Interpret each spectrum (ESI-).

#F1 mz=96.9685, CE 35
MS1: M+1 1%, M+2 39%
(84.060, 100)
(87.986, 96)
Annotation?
Reads as inorganic or metal-containing ion. This scan alone may not settle the call. tR 649 s.

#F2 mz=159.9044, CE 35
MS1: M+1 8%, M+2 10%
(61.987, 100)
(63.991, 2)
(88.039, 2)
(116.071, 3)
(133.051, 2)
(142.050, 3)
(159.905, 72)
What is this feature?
Reads as inorganic or metal-containing ion. tR 649 s.

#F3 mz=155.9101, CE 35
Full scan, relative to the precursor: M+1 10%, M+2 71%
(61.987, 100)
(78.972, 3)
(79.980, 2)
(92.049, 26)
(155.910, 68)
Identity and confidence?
Reads as inorganic or metal-containing ion. tR 650 s.

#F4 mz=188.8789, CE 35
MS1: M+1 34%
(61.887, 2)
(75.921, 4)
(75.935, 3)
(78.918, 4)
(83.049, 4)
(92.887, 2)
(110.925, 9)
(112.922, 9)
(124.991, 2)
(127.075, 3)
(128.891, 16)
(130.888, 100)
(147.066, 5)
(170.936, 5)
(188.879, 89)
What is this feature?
Reads as inorganic or metal-containing ion. tR 653 s.

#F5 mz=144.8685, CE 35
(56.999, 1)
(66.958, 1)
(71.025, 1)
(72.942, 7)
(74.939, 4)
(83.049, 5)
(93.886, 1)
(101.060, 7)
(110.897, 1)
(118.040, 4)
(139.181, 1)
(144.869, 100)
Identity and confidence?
Formula: undetermined. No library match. tR 653 s.

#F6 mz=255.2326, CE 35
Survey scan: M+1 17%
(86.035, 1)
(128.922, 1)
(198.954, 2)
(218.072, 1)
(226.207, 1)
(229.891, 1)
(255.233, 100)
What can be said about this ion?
Best ion formula, uncertain: C16H31O2-. tR 654 s.

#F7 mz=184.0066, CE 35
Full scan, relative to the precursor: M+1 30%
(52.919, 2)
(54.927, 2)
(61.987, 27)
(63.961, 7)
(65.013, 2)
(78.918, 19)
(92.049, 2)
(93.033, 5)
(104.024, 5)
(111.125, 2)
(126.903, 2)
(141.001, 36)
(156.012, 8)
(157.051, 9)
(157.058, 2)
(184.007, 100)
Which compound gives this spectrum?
Losses from the precursor: CO to 156.012, HNCO to 141.001. Formula: undetermined. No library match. tR 654 s.

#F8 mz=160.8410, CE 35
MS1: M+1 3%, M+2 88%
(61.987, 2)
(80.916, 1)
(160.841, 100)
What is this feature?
Reads as inorganic or metal-containing ion. This scan alone may not settle the call. tR 656 s.

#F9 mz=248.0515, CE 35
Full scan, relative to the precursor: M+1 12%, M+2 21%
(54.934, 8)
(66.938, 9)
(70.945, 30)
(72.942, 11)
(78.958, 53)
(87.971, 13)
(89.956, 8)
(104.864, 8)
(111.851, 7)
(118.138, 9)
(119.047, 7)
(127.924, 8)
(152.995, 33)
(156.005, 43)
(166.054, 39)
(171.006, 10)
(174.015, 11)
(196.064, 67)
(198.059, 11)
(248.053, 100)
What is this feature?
Reads as inorganic or metal-containing ion. This scan alone may not settle the call. tR 660 s.

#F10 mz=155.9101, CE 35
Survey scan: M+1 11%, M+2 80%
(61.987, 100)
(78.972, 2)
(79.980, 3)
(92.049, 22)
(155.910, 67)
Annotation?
Reads as inorganic or metal-containing ion. tR 661 s.

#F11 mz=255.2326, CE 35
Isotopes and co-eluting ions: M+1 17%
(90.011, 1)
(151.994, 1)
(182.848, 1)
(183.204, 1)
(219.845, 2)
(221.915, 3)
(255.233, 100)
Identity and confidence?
Best ion formula, uncertain: C16H31O2-. tR 665 s.

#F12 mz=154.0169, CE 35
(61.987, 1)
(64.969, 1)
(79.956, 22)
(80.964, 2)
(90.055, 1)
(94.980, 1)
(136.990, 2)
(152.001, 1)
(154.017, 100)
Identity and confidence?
Reads as inorganic or metal-containing ion. tR 666 s.

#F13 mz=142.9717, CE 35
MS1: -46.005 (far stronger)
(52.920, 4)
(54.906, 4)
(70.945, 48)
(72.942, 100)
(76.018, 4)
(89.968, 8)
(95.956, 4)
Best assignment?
Reads as inorganic or metal-containing ion. tR 668 s.

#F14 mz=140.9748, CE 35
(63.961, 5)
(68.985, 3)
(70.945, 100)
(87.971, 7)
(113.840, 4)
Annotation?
Reads as inorganic or metal-containing ion. tR 669 s.

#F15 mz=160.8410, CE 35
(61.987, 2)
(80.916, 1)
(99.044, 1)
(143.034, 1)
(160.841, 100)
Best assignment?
Reads as inorganic or metal-containing ion. tR 671 s.

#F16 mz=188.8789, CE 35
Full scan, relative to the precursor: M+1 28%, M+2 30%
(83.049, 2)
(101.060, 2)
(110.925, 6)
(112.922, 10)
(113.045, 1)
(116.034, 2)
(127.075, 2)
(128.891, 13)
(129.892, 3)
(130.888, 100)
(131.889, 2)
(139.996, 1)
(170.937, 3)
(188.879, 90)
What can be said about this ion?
Reads as inorganic or metal-containing ion. tR 671 s.

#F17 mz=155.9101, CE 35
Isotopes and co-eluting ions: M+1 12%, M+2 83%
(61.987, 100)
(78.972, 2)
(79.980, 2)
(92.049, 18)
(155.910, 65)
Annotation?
Reads as inorganic or metal-containing ion. tR 673 s.

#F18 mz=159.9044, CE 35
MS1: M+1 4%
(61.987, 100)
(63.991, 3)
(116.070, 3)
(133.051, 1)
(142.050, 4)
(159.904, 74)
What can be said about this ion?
Reads as inorganic or metal-containing ion. tR 676 s.

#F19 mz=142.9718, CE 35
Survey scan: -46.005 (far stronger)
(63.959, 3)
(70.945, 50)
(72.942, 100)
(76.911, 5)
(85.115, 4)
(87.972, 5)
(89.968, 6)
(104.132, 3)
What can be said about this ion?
Reads as inorganic or metal-containing ion. tR 680 s.

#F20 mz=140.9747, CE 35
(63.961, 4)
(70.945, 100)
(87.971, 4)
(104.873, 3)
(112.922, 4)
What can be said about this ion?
Reads as inorganic or metal-containing ion. tR 680 s.

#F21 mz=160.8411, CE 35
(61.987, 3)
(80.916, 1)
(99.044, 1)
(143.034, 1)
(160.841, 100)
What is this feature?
Reads as inorganic or metal-containing ion. tR 681 s.

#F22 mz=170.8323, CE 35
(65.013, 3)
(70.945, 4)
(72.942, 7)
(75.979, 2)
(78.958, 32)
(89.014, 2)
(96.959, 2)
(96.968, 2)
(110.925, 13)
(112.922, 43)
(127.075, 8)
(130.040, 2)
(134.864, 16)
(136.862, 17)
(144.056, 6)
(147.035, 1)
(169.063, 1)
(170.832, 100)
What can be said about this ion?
Reads as inorganic or metal-containing ion. The spectrum may be mixed. tR 681 s.

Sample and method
Acquired on: Q Exactive
Preparation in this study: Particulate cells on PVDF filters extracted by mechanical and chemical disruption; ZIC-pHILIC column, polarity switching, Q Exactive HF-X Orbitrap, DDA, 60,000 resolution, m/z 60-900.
Sample metadata: method: HILIC negative mode DDA; treatment: 13C7,15N-labelled homarine; setting: Puget Sound seawater, 8 m depth, summer; time: 48 hours; material: marine particulate matter on filter; dose: 90 nM; latitude and longitude as deposited: 48.15 N, 123.01 W
Title: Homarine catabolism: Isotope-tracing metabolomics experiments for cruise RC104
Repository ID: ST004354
